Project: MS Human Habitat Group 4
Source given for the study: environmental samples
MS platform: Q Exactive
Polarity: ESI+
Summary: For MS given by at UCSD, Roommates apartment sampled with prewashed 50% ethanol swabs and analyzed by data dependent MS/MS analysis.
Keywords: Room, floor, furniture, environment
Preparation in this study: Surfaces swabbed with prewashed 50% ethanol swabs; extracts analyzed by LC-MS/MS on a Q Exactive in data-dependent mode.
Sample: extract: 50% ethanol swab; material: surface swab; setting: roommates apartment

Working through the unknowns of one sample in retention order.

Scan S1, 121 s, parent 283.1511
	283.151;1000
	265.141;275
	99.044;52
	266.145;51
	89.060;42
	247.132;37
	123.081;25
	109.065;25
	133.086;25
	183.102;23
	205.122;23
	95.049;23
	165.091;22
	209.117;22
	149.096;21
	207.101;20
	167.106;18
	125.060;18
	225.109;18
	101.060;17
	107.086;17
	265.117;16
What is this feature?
Likely formula C13H24O5 ([M+Na]+, ion C13H24NaO5+).
Annotated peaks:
283.151: precursor
265.141: C13H22NaO4+ (H2O lost)
225.109: C10H18NaO4+ (C3H6O lost)
209.117: C12H17O3+ (CH7NaO2 lost)
205.122: C13H17O2+ (H7NaO3 lost)
183.102: C10H15O3+
167.106: C10H15O2+
165.091: C10H13O2+
149.096: C10H13O+
133.086: C6H13O3+
125.060: C7H9O2+
109.065: C7H9O+
107.086: C8H11+
101.060: C5H9O2+
99.044: C5H7O2+
95.049: C6H7O+
89.060: C4H9O2+

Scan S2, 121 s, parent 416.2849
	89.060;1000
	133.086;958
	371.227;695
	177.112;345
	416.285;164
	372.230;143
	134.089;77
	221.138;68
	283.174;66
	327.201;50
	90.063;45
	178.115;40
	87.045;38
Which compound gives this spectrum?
Likely formula C18H38O9 ([M+NH4]+, ion C18H42NO9+). Likely class: Organooxygen compounds.
Annotated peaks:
416.285: precursor
371.227: C16H35O9+ (C2H7N lost)
327.201: C14H31O8+ (C4H11NO lost)
283.174: C12H27O7+
221.138: C10H21O5+
177.112: C8H17O4+
133.086: C6H13O3+
89.060: C4H9O2+
Candidates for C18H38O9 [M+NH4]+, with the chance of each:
3,6,9,12,15,18,21,24-octaoxahexacosan-1-ol, CCOCCOCCOCCOCCOCCOCCOCCOCCO, p=41%
not listed, p=59%

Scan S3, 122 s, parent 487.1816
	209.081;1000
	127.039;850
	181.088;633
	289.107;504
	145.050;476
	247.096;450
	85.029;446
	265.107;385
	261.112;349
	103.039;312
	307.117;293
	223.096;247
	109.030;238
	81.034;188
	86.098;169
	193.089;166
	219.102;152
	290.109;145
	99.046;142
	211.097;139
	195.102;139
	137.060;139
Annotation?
Small ions: 127.039 C6H7O3+, 103.039 C4H7O3+, 85.029 C4H5O2+, 81.034 C5H5O+.

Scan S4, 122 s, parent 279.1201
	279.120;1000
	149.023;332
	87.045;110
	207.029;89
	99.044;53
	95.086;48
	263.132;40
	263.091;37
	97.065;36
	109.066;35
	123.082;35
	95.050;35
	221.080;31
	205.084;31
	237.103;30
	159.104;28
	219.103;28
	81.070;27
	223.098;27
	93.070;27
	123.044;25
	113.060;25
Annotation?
Tentative composition C13H20NaO5+.
Annotated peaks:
279.120: precursor
223.098: C12H15O4+ (CH5NaO lost)
221.080: C10H14NaO4+ (C3H6O lost)
205.084: C10H14NaO3+ (C3H6O2 lost)
149.023: C8H5O3+
123.044: C7H7O2+
113.060: C6H9O2+
99.044: C5H7O2+
97.065: C6H9O+
95.086: C7H11+
95.050: C6H7O+
93.070: C7H9+
87.045: C4H7O2+
81.070: C6H9+

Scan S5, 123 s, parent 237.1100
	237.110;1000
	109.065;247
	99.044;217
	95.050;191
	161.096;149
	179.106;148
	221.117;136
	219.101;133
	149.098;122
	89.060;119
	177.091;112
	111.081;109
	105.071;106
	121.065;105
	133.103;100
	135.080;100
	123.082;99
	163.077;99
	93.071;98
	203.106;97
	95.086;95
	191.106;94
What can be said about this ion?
Likely formula C11H18O4 ([M+Na]+, ion C11H18NaO4+). A better scan would help confirm this.
Annotated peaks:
237.110: precursor
179.106: C11H15O2+ (H3NaO2 lost)
177.091: C11H13O2+ (H5NaO2 lost)
161.096: C11H13O+ (H5NaO3 lost)
135.080: C9H11O+
121.065: C8H9O+
111.081: C7H11O+
109.065: C7H9O+
99.044: C5H7O2+
95.086: C7H11+
95.050: C6H7O+
89.060: C4H9O2+

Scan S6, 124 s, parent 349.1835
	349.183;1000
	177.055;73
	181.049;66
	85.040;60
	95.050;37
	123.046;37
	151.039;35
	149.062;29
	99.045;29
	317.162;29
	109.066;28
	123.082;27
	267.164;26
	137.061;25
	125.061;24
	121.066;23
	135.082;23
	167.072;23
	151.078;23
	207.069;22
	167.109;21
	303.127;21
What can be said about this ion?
Tentative composition C14H30NaO8+. This ion alone may not settle the call.

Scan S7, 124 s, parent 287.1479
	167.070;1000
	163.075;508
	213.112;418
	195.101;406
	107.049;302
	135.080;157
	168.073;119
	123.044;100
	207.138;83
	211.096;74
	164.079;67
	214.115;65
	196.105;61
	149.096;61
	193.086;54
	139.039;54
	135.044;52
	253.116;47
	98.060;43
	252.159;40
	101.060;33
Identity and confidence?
Likely formula C14H22O6 ([M+H]+, ion C14H23O6+).
Annotated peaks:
213.112: C11H17O4+ (C3H6O2 lost)
211.096: C11H15O4+ (C3H8O2 lost)
207.138: C13H19O2+ (CH4O4 lost)
195.101: C11H15O3+ (C3H8O3 lost)
193.086: C11H13O3+ (C3H10O3 lost)
167.070: C9H11O3+
149.096: C10H13O+
139.039: C7H7O3+
135.080: C9H11O+
135.044: C8H7O2+
123.044: C7H7O2+
107.049: C7H7O+
Candidates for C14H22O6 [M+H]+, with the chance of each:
COc1cc(CCCO)cc(OC)c1OC(CO)CO, p=14%
not listed, p=86%

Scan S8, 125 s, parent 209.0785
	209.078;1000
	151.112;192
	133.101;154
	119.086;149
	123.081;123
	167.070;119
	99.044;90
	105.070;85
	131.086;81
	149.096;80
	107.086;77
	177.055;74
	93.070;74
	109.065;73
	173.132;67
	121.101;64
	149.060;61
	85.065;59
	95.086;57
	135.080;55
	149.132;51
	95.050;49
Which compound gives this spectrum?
Small ions: 109.065 C7H9O+, 107.086 C8H11+, 99.044 C5H7O2+, 95.086 C7H11+, 95.050 C6H7O+, 93.070 C7H9+, 85.065 C5H9O+.

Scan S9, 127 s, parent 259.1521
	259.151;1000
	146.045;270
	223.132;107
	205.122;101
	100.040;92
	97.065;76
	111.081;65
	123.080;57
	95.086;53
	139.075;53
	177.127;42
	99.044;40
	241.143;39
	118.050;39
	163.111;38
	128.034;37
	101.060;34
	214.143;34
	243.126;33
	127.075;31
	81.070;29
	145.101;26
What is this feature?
The ion is C11H24NaO5+. This ion alone may not settle the call.

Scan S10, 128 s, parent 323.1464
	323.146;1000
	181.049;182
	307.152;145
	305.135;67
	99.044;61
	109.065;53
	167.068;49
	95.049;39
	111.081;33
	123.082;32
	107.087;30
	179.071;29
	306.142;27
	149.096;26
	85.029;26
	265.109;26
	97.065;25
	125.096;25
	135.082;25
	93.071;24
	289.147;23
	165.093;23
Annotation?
Precursor loses H2O to 305.135. Small ions: 111.081 C7H11O+, 109.065 C7H9O+, 99.044 C5H7O2+, 97.065 C6H9O+, 95.049 C6H7O+, 85.029 C4H5O2+. Ranked ion formulas (unconfirmed): C15H24NaO6+ 0.29.

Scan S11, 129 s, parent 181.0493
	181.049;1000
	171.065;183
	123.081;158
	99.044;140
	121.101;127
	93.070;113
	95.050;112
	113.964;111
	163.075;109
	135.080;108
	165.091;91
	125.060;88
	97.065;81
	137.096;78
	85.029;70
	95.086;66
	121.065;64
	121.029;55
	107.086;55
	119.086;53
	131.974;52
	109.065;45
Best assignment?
The ion is C9H9O4+.

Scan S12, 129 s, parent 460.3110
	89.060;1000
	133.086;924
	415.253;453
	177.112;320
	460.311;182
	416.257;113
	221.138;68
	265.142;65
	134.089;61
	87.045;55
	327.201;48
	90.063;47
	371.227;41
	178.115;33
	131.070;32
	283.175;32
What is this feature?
[M+NH4]+ of C20H42O10; best candidate, uncertain: PEG-10EO, CCOCCOCCOCCOCCOCCOCCOCCOCCOCCO. Likely class: Organooxygen compounds.
Annotated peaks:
460.311: precursor
415.253: C18H39O10+ (C2H7N lost)
371.227: C16H35O9+ (C4H11NO lost)
327.201: C14H31O8+
221.138: C10H21O5+
177.112: C8H17O4+
133.086: C6H13O3+
89.060: C4H9O2+
87.045: C4H7O2+
Candidates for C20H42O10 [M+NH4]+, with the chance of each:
PEG-10EO, CCOCCOCCOCCOCCOCCOCCOCCOCCOCCO, p=55%
not listed, p=45%

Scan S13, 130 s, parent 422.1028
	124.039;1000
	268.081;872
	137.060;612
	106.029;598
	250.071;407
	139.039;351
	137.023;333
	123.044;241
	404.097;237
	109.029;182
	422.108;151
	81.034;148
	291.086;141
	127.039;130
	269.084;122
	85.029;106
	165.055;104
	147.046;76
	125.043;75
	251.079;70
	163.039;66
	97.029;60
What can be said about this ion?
Small ions: 139.039 C7H7O3+, 127.039 C6H7O3+, 124.039 C6H6NO2+, 123.044 C7H7O2+, 109.029 C6H5O2+, 97.029 C5H5O2+, 85.029 C4H5O2+, 81.034 C5H5O+. Ranked ion formulas (unconfirmed): C23H17FNO6+ 0.42.

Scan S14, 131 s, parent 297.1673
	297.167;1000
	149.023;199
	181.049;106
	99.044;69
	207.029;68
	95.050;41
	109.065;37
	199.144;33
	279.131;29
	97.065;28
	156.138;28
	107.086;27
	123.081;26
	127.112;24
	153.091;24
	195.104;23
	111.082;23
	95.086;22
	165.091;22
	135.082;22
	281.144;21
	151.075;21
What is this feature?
Tentative composition C14H26NaO5+.

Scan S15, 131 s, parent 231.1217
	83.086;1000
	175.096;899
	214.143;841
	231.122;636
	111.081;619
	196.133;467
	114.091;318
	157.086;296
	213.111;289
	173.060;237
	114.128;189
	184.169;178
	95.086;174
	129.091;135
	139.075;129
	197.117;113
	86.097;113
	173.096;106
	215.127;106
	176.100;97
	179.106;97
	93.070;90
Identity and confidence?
Precursor loses H2O to 213.111. Small ions: 129.091 C7H13O2+, 114.091 C6H12NO+, 111.081 C7H11O+, 95.086 C7H11+, 93.070 C7H9+, 86.097 C5H12N+, 83.086 C6H11+.
